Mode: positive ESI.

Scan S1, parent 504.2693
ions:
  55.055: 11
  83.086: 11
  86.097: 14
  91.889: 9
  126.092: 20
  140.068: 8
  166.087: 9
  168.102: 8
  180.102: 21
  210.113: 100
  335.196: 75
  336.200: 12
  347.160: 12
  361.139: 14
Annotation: Low-mass fragments fit 126.092 C7H12NO+, 86.097 C5H12N+, 83.086 C6H11+, 55.055 C4H7+. tR 206 s.

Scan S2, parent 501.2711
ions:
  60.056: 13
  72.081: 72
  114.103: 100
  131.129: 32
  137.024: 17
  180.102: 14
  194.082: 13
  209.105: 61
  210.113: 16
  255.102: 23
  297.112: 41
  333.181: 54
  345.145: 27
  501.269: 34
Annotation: Best ion formula, uncertain: C26H37N4O6+. Estimated probability 0.54. tR 201 s.
Peaks:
72.081 = C4H10N+
114.103 = C5H12N3+
131.129 = C5H15N4+
137.024 = C7H5O3+
180.102 = C10H14NO2+
194.082 = C10H12NO3+
209.105 = C11H15NO3+•
210.113 = C11H16NO3+
255.102 = C16H15O3+
297.112 = C18H17O4+
333.181 = C18H25N2O4+ (loss of C8H12N2O2)
345.145 = C18H21N2O5+ (loss of C8H16N2O)
501.269 = precursor

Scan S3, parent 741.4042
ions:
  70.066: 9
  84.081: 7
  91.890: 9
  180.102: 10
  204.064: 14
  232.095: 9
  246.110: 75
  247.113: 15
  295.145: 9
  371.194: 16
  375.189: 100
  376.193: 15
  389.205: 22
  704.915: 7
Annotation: Low-mass fragments fit 84.081 C5H10N+, 70.066 C4H8N+. tR 201 s.

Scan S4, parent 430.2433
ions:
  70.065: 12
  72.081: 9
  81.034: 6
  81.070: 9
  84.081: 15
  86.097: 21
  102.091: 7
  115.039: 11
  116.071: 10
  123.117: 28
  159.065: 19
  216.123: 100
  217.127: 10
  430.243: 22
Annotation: Best ion formula, uncertain: C21H36NO8+. Estimated probability 0.58. tR 172 s.
Peaks:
70.065 = C4H8N+
72.081 = C4H10N+
81.034 = C5H5O+
81.070 = C6H9+
84.081 = C5H10N+
86.097 = C5H12N+
102.091 = C5H12NO+
115.039 = C5H7O3+
116.071 = C5H10NO2+
123.117 = C9H15+
159.065 = C7H11O4+
216.123 = C10H18NO4+
430.243 = precursor
Ranked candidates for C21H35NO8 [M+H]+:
0.14 CC1(C)CC(OC(=O)CCCC(=O)O)CC(C)(C)N1CCOC(=O)CCCC(=O)O (in silico)
0.86 something else

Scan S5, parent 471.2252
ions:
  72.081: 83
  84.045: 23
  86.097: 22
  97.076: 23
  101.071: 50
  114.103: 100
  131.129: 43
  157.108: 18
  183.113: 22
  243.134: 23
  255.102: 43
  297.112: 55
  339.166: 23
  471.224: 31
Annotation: Best ion formula, uncertain: C24H31N4O6+. Estimated probability 0.59. tR 168 s.
Peaks:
72.081 = C4H10N+
84.045 = C4H6NO+
86.097 = C5H12N+
97.076 = C5H9N2+
101.071 = C4H9N2O+
114.103 = C5H12N3+
131.129 = C5H15N4+
157.108 = C6H13N4O+
183.113 = C9H15N2O2+
243.134 = C11H19N2O4+
255.102 = C16H15O3+
297.112 = C18H17O4+ (loss of C6H14N4O2)
339.166 = C15H23N4O5+ (loss of C9H8O)
471.224 = precursor

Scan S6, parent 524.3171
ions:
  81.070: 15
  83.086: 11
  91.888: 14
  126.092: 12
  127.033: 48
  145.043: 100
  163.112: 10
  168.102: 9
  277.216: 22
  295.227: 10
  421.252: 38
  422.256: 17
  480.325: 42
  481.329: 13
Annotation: Low-mass fragments fit 126.092 C7H12NO+, 83.086 C6H11+, 81.070 C6H9+. tR 224 s.

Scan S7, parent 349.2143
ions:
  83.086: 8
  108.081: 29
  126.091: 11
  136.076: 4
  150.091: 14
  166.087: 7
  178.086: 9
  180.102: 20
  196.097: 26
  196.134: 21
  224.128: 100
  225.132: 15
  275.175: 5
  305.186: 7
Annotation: Low-mass fragments fit 150.091 C9H12NO+, 126.091 C7H12NO+, 108.081 C7H10N+, 83.086 C6H11+. tR 237 s.

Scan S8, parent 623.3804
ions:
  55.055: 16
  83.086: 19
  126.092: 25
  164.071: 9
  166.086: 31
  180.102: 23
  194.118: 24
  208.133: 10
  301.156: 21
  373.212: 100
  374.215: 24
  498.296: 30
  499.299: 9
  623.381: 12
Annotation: Best ion formula, uncertain: C35H51N4O6+. Estimated probability 0.70. tR 225 s.
Peaks:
55.055 = C4H7+
83.086 = C6H11+
126.092 = C7H12NO+
164.071 = C9H10NO2+
166.086 = C9H12NO2+
180.102 = C10H14NO2+
194.118 = C11H16NO2+
208.133 = C12H18NO2+
301.156 = C17H21N2O3+
373.212 = C21H29N2O4+
498.296 = C28H40N3O5+ (loss of C7H11NO)
623.381 = precursor

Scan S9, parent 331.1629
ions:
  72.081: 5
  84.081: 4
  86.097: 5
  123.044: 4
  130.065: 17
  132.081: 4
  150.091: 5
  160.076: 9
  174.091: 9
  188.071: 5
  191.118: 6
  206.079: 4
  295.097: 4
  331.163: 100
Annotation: Likely formula C16H24N2O4 ([M+Na]+, ion C16H24N2NaO4+). This scan alone may not settle the call. Estimated probability 0.75. tR 183 s.
Peaks:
72.081 = C4H10N+
84.081 = C5H10N+
86.097 = C5H12N+
123.044 = C7H7O2+
130.065 = C9H8N+
132.081 = C9H10N+ (loss of C7H14NNaO4)
150.091 = C9H12NO+ (loss of C7H12NNaO3)
160.076 = C10H10NO+ (loss of C6H14NNaO3)
174.091 = C11H12NO+ (loss of C5H12NNaO3)
188.071 = C11H10NO2+ (loss of C5H14NNaO2)
191.118 = C11H15N2O+ (loss of C5H9NaO3)
206.079 = C9H13NNaO3+ (loss of C7H11NO)
331.163 = precursor

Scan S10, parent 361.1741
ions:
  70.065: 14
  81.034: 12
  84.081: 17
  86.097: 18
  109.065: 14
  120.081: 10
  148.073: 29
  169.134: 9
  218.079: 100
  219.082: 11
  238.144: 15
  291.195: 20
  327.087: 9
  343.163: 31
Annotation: Tentative formulas, best first: C17H26N2NaO5+ (86% of fragment height). Mass differences fit H2O to 343.163. Low-mass fragments fit 169.134 C9H17N2O+, 120.081 C8H10N+, 109.065 C7H9O+, 86.097 C5H12N+, 84.081 C5H10N+, 81.034 C5H5O+, 70.065 C4H8N+. Often a marker: 86.097 (leucine or isoleucine immonium), 84.081 (lysine or pipecolate immonium); isomers are possible. tR 177 s.

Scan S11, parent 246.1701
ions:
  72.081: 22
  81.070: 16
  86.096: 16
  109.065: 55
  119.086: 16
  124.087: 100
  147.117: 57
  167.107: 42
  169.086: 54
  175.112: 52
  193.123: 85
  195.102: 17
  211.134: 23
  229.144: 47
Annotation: Composition C12H24NO4+; not identified further. Estimated probability 1.00. tR 176 s.
Peaks:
81.070 = C6H9+ (loss of C6H15NO4)
109.065 = C7H9O+ (loss of C5H15NO3)
119.086 = C9H11+ (loss of C3H13NO4)
147.117 = C11H15+ (loss of CH9NO4)
167.107 = C10H15O2+ (loss of C2H9NO2)
169.086 = C9H13O3+ (loss of C3H11NO)
175.112 = C12H15O+ (loss of H9NO3)
193.123 = C12H17O2+ (loss of 2 H2O + NH3)
211.134 = C12H19O3+ (loss of H2O + NH3)
229.144 = C12H21O4+ (loss of NH3)

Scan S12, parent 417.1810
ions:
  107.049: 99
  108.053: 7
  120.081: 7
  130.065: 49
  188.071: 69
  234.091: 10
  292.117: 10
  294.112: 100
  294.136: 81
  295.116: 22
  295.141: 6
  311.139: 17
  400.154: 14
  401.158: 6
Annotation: Best ion formula, uncertain: C25H25N2O4+. Estimated probability 0.68. tR 194 s.
Peaks:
107.049 = C7H7O+
120.081 = C8H10N+
130.065 = C9H8N+
188.071 = C11H10NO2+
234.091 = C16H12NO+ (loss of C9H13NO3)
294.112 = C18H16NO3+ (loss of C7H9NO)
294.136 = C18H18N2O2+•
311.139 = C18H19N2O3+ (loss of C7H6O)
400.154 = C25H22NO4+ (loss of NH3)

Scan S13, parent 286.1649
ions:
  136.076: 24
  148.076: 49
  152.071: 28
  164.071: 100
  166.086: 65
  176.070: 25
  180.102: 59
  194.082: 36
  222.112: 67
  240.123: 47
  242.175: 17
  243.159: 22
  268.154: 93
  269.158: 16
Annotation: Likely formula C14H23NO5 ([M+H]+, ion C14H24NO5+). Estimated probability 0.92. tR 207 s.
Peaks:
136.076 = C8H10NO+ (loss of C6H14O4)
148.076 = C9H10NO+ (loss of C5H14O4)
152.071 = C8H10NO2+ (loss of C6H14O3)
166.086 = C9H12NO2+ (loss of C5H12O3)
180.102 = C10H14NO2+ (loss of C4H10O3)
222.112 = C12H16NO3+ (loss of C2H8O2)
240.123 = C12H18NO4+ (loss of C2H6O)
242.175 = C13H24NO3+ (loss of CO2)
243.159 = C13H23O4+ (loss of HNCO)
268.154 = C14H22NO4+ (loss of H2O)

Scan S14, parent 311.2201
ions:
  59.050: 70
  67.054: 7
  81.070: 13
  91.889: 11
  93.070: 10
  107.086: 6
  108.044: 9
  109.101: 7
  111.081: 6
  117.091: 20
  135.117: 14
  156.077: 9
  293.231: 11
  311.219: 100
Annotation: Low-mass fragments fit 156.077 C6H10N3O2+, 117.091 C6H13O2+, 111.081 C7H11O+, 109.101 C8H13+, 108.044 C6H6NO+, 107.086 C8H11+, 93.070 C7H9+, 81.070 C6H9+, 67.054 C5H7+, 59.050 C3H7O+. tR 238 s.

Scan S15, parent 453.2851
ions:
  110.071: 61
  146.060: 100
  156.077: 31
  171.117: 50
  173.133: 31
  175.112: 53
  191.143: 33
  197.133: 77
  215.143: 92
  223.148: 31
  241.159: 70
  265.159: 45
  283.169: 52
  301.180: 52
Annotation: Low-mass fragments fit 173.133 C13H17+, 171.117 C13H15+, 156.077 C6H10N3O2+, 110.071 C5H8N3+. Often a marker: 110.071 (histidine immonium); isomers are possible. tR 208 s.

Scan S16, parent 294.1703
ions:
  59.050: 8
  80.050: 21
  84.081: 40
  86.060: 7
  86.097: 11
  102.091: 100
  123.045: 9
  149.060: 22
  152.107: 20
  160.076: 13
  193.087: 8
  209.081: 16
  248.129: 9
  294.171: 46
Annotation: Composition C16H24NO4+; not identified further. This scan alone may not settle the call. Estimated probability 0.91. tR 169 s.
Peaks:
59.050 = C3H7O+
80.050 = C5H6N+
84.081 = C5H10N+
86.060 = C4H8NO+
86.097 = C5H12N+
102.091 = C5H12NO+ (loss of C11H12O3)
123.045 = C7H7O2+ (loss of C9H17NO2)
149.060 = C9H9O2+ (loss of C7H15NO2)
152.107 = C9H14NO+ (loss of C7H10O3)
160.076 = C10H10NO+ (loss of C6H14O3)
193.087 = C11H13O3+ (loss of C5H11NO)
209.081 = C11H13O4+ (loss of C5H11N)
248.129 = C14H18NO3+ (loss of C2H6O)
294.171 = precursor

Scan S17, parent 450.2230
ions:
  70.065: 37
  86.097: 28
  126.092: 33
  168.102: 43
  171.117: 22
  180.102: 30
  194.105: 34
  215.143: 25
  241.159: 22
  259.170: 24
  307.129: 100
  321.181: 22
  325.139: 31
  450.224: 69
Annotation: Tentative formulas, best first: C22H32N3O7+ (100% of fragment height). Top candidate: [M+H]+ of C22H31N3O7. If C22H32N3O7+: fragment formulas: 325.139 C15H21N2O6+, 321.181 C17H25N2O4+, 307.129 C15H19N2O5+, 259.170 C17H23O2+, 241.159 C17H21O+, 215.143 C15H19O+, 180.102 C10H14NO2+, 171.117 C13H15+, 168.102 C9H14NO2+, 126.092 C7H12NO+, 86.097 C5H12N+, 70.065 C4H8N+. Mass differences fit C5H7NO3 to 321.181. tR 175 s.

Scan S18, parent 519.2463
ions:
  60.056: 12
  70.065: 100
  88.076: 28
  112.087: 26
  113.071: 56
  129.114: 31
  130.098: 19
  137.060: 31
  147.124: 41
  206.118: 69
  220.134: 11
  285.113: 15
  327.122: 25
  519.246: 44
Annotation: Low-mass fragments fit 147.124 C5H15N4O+, 137.060 C8H9O2+, 130.098 C5H12N3O+, 129.114 C5H13N4+, 113.071 C5H9N2O+, 112.087 C5H10N3+, 88.076 C4H10NO+, 70.065 C4H8N+. Often a marker: 70.065 (proline immonium); isomers are possible. tR 168 s.

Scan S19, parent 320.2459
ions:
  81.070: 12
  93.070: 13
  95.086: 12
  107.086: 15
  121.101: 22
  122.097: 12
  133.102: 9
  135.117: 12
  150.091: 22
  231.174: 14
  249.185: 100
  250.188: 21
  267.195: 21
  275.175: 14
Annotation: Low-mass fragments fit 107.086 C8H11+, 95.086 C7H11+, 93.070 C7H9+, 81.070 C6H9+. tR 237 s.

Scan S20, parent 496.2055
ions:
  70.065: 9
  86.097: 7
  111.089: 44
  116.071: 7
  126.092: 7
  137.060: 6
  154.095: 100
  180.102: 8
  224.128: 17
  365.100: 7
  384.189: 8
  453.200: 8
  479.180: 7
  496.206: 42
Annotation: Likely formula C24H31N3O7 ([M+Na]+, ion C24H31N3NaO7+). Estimated probability 0.71. tR 184 s.
Peaks:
70.065 = C4H8N+
86.097 = C5H12N+
111.089 = C4H12N2Na+
116.071 = C5H10NO2+
126.092 = C7H12NO+
137.060 = C8H9O2+
154.095 = C5H13N3NaO+
180.102 = C10H14NO2+
224.128 = C12H18NO3+
365.100 = C19H18NaO6+ (loss of C5H13N3O)
384.189 = C19H27N3NaO4+ (loss of C5H4O3)
453.200 = C23H30N2NaO6+ (loss of HNCO)
479.180 = C24H28N2NaO7+ (loss of NH3)
496.206 = precursor

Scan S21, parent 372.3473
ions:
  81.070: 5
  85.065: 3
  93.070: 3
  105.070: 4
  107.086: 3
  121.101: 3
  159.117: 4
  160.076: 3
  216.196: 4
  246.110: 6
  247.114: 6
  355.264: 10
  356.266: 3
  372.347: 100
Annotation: Best ion formula, uncertain: C22H46NO3+. The call may need more than this one scan. Estimated probability 0.62. tR 218 s.
Peaks:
81.070 = C6H9+
85.065 = C5H9O+
93.070 = C7H9+
105.070 = C8H9+
107.086 = C8H11+
121.101 = C9H13+
159.117 = C12H15+
216.196 = C12H26NO2+ (loss of C10H20O)
372.347 = precursor

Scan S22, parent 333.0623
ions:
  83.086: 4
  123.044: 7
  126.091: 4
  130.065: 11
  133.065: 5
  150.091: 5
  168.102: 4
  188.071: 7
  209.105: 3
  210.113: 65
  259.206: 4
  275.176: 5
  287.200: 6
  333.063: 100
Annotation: Best ion formula, uncertain: C12H14N4NaO4S+. This scan alone may not settle the call. tR 203 s.

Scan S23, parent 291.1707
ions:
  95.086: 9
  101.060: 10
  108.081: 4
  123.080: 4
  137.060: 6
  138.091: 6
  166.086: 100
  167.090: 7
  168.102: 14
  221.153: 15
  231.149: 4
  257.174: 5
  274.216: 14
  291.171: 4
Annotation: Best ion formula, uncertain: C16H23N2O3+. This scan alone may not settle the call. Estimated probability 0.73. tR 206 s.
Peaks:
95.086 = C7H11+ (loss of C9H12N2O3)
101.060 = C5H9O2+ (loss of C11H14N2O)
108.081 = C7H10N+ (loss of C9H13NO3)
137.060 = C8H9O2+ (loss of C8H14N2O)
138.091 = C8H12NO+ (loss of C8H11NO2)
166.086 = C9H12NO2+ (loss of C7H11NO)
168.102 = C9H14NO2+ (loss of C7H9NO)
221.153 = C14H21O2+ (loss of C2H2N2O)
231.149 = C14H19N2O+ (loss of C2H4O2)
291.171 = precursor

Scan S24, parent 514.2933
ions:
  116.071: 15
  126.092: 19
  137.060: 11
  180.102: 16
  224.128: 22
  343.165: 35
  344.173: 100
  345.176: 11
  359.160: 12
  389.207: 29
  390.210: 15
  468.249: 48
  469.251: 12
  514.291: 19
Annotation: Low-mass fragments fit 126.092 C7H12NO+, 116.071 C5H10NO2+. tR 202 s.

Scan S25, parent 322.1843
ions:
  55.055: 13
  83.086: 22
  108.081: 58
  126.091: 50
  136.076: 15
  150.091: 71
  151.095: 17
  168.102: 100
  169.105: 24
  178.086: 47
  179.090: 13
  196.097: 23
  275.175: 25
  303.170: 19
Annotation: Best ion formula, uncertain: C17H25N2O4+. What was isolated is the M+1 isotope of that ion. Estimated probability 0.70. tR 198 s.

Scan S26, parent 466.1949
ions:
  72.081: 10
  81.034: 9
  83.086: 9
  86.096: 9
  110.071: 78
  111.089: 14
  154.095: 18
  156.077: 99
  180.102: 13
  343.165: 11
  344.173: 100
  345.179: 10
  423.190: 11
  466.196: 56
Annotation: Best ion formula, uncertain: C23H29N3NaO6+. This ion alone may not settle the call. Estimated probability 0.80. tR 189 s.
Peaks:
72.081 = C4H10N+
81.034 = C5H5O+
83.086 = C6H11+
86.096 = C5H12N+
110.071 = C5H8N3+
111.089 = C4H12N2Na+
154.095 = C5H13N3NaO+
156.077 = C6H10N3O2+
180.102 = C10H14NO2+
343.165 = C19H23N2O4+ (loss of C4H6NNaO2)
344.173 = C20H23N3NaO+ (loss of C3H6O5)
423.190 = C22H28N2NaO5+ (loss of HNCO)
466.196 = precursor

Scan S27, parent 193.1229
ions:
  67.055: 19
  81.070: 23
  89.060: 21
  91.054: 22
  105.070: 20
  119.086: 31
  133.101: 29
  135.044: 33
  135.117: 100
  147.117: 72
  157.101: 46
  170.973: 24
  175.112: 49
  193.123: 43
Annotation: Mass differences fit H2O to 175.112, 2 H2O to 157.101, CH2O2 to 147.117, C2H4O2 to 133.101. Low-mass fragments fit 147.117 C11H15+, 135.117 C10H15+, 133.101 C10H13+, 119.086 C9H11+, 105.070 C8H9+, 91.054 C7H7+, 89.060 C4H9O2+, 81.070 C6H9+, 67.055 C5H7+. Often a marker: 91.054 (benzyl or tropylium), 89.060 (polyethylene glycol unit); isomers are possible. tR 186 s.

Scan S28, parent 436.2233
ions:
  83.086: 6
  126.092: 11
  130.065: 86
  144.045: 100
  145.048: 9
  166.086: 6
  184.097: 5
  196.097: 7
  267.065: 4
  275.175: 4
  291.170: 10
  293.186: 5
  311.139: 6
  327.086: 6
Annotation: Best ion formula, uncertain: C25H30N3O4+. Estimated probability 0.51. tR 230 s.
Peaks:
83.086 = C6H11+
126.092 = C7H12NO+
130.065 = C9H8N+
144.045 = C9H6NO+
166.086 = C9H12NO2+
184.097 = C9H14NO3+
196.097 = C10H14NO3+
267.065 = C16H11O4+ (loss of C9H19N3)
275.175 = C16H23N2O2+ (loss of C9H7NO2)
291.170 = C16H23N2O3+ (loss of C9H7NO)
293.186 = C16H25N2O3+ (loss of C9H5NO)
311.139 = C18H19N2O3+ (loss of C7H11NO)

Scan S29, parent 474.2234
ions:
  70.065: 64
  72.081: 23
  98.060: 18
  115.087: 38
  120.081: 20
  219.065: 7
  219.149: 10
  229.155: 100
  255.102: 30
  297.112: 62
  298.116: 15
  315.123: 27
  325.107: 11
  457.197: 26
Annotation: Best ion formula, uncertain: C24H32N3O7+. Estimated probability 0.81. tR 184 s.
Peaks:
70.065 = C4H8N+
72.081 = C4H10N+
98.060 = C5H8NO+
115.087 = C5H11N2O+
120.081 = C8H10N+
219.065 = C12H11O4+
219.149 = C13H19N2O+
229.155 = C11H21N2O3+
255.102 = C16H15O3+
297.112 = C18H17O4+ (loss of C6H15N3O3)
315.123 = C18H19O5+ (loss of C6H13N3O2)
325.107 = C19H17O5+ (loss of C5H15N3O2)
457.197 = C24H29N2O7+ (loss of NH3)
